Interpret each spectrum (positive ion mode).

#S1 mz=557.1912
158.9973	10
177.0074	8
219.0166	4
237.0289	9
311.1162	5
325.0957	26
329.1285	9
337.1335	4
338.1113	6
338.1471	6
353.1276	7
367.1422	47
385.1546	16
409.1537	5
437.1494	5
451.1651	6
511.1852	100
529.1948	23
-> Mass differences fit CO to 529.1948, CH2O2 to 511.1852. Ranked ion formulas (unconfirmed): C23H33N4O10S+, score 0.17. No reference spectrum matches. Observed at 357 s.

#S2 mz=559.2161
73.0652	5	C4H9O+
166.0539	4
227.2652	5
308.2224	5
338.1019	6
338.1375	12
338.1961	5
341.0632	10	C16H14NaO7+
413.0817	23
423.3548	4
431.0949	100	C19H20NaO10+
485.1410	17	C23H26NaO10+ (C4H10O lost)
559.2149	6	precursor
-> Ion C27H36NaO11+, likely [M+Na]+ of C27H36O11; structure open. Observed at 362 s.

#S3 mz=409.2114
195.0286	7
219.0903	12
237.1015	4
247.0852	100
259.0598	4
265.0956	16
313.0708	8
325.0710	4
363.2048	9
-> Likely metal adduct ion. Observed at 305 s.

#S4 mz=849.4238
121.0283	8	C7H5O2+
139.0727	8	C6H12NaO2+
151.0727	100	C7H12NaO2+
153.0884	19	C7H14NaO2+
163.0726	12	C8H12NaO2+
165.0883	95	C8H14NaO2+
167.1035	8	C8H16NaO2+
177.0885	4	C9H14NaO2+
184.0734	7
195.0989	6	C9H16NaO3+
271.0597	5	C15H11O5+
283.1156	5	C12H20NaO6+
283.1872	8	C14H28NaO4+
295.1147	5	C13H20NaO6+
313.0698	6	C17H13O6+
367.0803	5
415.1026	6	C21H19O9+
433.1143	14	C21H21O10+
445.1044	7
457.1459	5	C22H26NaO9+
463.1372	4
475.1568	21	C22H28NaO10+
477.1663	6
565.1732	5	C21H34NaO16+
577.1664	9
595.1786	34
597.1951	44
627.2068	7
-> Ion formula probably C42H66NaO16+. Observed at 469 s.

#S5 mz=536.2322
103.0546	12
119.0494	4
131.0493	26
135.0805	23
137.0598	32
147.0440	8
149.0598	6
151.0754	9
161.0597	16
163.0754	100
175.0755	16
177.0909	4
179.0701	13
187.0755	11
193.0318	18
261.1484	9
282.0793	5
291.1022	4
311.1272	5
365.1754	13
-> Ranked ion formulas (unconfirmed): C27H38NO8S+, score 0.66. Under C27H38NO8S+: fragment formulas: 365.1754 C23H25O4+, 311.1272 C19H19O4+, 291.1022 C19H15O3+, 282.0793 C13H16NO4S+, 261.1484 C16H21O3+, 193.0318 C10H9O2S+, 187.0755 C12H11O2+, 179.0701 C10H11O3+, 177.0909 C11H13O2+, 175.0755 C11H11O2+, 163.0754 C10H11O2+, 161.0597 C10H9O2+, 151.0754 C9H11O2+, 149.0598 C9H9O2+, 147.0440 C9H7O2+, 137.0598 C8H9O2+, 135.0805 C9H11O+, 131.0493 C9H7O+, 119.0494 C8H7O+, 103.0546 C8H7+. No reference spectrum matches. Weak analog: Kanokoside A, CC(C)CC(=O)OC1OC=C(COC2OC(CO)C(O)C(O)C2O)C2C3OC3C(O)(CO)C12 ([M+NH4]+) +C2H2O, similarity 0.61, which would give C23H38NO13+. Observed at 367 s.

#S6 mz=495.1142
61.0291	24	C2H5O2+
62.9868	6
68.9228	6
73.0291	9	C3H5O2+
85.0289	35	C4H5O2+
91.0394	40	C3H7O3+
97.0290	15	C5H5O2+
127.0392	9	C6H7O3+
129.9016	7
163.0389	26	C9H7O3+
164.0464	13	C9H8O3+•
235.7926	6
261.0756	25	C14H13O5+
275.0534	8
289.0710	97	C15H13O6+
303.0475	8
315.0495	100	C16H11O7+
333.0600	35	C16H13O8+
338.0811	21
-> Ion C22H23O13+, likely [M+H]+ of C22H22O13; structure open. Observed at 324 s.

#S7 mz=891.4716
121.0286	8	C7H5O2+
139.0728	8	C6H12NaO2+
151.0727	90	C7H12NaO2+
153.0883	21	C7H14NaO2+
163.0726	6	C8H12NaO2+
165.0884	100	C8H14NaO2+
167.1040	11	C8H16NaO2+
181.1195	8	C9H18NaO2+
283.1149	5	C12H20NaO6+
313.0686	5	C15H14NaO6+
325.2341	10	C17H34NaO4+
367.0793	4	C18H16NaO7+
415.1008	5
433.1118	8
445.1071	7	C29H17O5+
457.1463	5	C22H26NaO9+
475.1576	15	C22H28NaO10+
477.1723	9	C22H30NaO10+
553.2443	5	C22H42NaO14+
577.1675	6
581.2405	8	C23H42NaO15+
595.1780	26
597.1942	59
599.2072	4
613.2663	6	C24H46NaO16+
615.2058	5
669.2497	6
-> Ion formula probably C45H72NaO16+. Observed at 498 s.

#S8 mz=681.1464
121.0286	100	C7H5O2+
153.0184	53	C7H5O4+
195.0295	4	C9H7O5+
219.0283	5	C11H7O5+
231.0287	6	C12H7O5+
247.0613	11
261.0406	18
267.0659	4	C16H11O4+
271.0603	35	C15H11O5+
313.0709	10	C17H13O6+
325.0718	11	C18H13O6+
338.0530	11
338.1157	4
355.0817	12	C19H15O7+
-> Ion C33H29O16+, likely [M+H]+ of C33H28O16; structure open. Class: Organooxygen compounds. Observed at 296 s.
Chance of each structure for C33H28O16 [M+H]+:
- O=C(OCC1OC(c2c(O)cc(O)c(C(=O)c3ccc(O)cc3)c2O)C(OC(=O)c2ccc(O)cc2)C(O)C1O)c1cc(O)c(O)c(O)c1 (in silico), p=0.05
- O=C(OCC1OC(c2c(O)cc(O)c(C(=O)c3ccc(O)cc3)c2O)C(OC(=O)c2cc(O)c(O)c(O)c2)C(O)C1O)c1ccc(O)cc1 (in silico), p=0.04
- O=C(OC1C(CO)OC(c2c(O)cc(O)c(C(=O)c3ccc(O)cc3)c2O)C(OC(=O)c2ccc(O)cc2)C1O)c1cc(O)c(O)c(O)c1, p=0.03
- O=C(OC1C(c2c(O)cc(O)c(C(=O)c3ccc(O)cc3)c2O)OC(CO)C(O)C1OC(=O)c1ccc(O)cc1)c1cc(O)c(O)c(O)c1 (in silico), p=0.03
- other, p=0.85

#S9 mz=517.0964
66.0240	5
185.0420	37	C6H10NaO5+
203.0528	74	C6H12NaO6+
244.7579	6
291.3562	6
338.0673	15
338.1271	7
355.0427	100	C16H12NaO8+
355.2460	10
385.1561	7
517.0928	45	precursor
-> Ion formula probably C22H22NaO13+. Observed at 317 s.

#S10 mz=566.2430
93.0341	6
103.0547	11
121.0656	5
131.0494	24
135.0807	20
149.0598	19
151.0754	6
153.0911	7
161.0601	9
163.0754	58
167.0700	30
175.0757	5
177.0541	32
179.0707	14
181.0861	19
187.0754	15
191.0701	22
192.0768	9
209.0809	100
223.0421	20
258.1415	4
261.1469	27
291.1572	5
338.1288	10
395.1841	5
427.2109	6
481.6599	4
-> Small ions: 135.0807 C9H11O+, 103.0547 C8H7+, 93.0341 C6H5O+. Formula: undetermined. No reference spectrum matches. Observed at 364 s.

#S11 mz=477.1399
86.0940	4
115.0767	4
163.9619	5
273.0392	100	C14H9O6+
273.0657	8
285.0392	60	C15H9O6+
297.0386	7	C16H9O6+
299.0559	7	C16H11O6+
301.0712	9	C16H13O6+
303.0492	27	C15H11O7+
313.0713	12	C17H13O6+
325.0717	7	C18H13O6+
327.0495	44	C17H11O7+
327.0850	7	C18H15O6+
338.1054	11
338.1423	6
339.0492	26
340.0012	5
341.0644	6	C18H13O7+
351.0508	30
357.0608	10	C18H13O8+
357.0993	9
369.0597	50
381.0922	6
387.0721	28	C19H15O9+ (C4H10O2 lost)
405.0833	10
459.1277	9	C23H23O10+ (H2O lost)
-> Ion C23H25O11+, likely [M+H]+ of C23H24O11; structure open. Class: Benzopyrans. Observed at 371 s.

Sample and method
Source: Mangifera indica
Acquired on: Orbitrap Fusion
Material: leaf
Setting: botanical garden, adult live plants
Study: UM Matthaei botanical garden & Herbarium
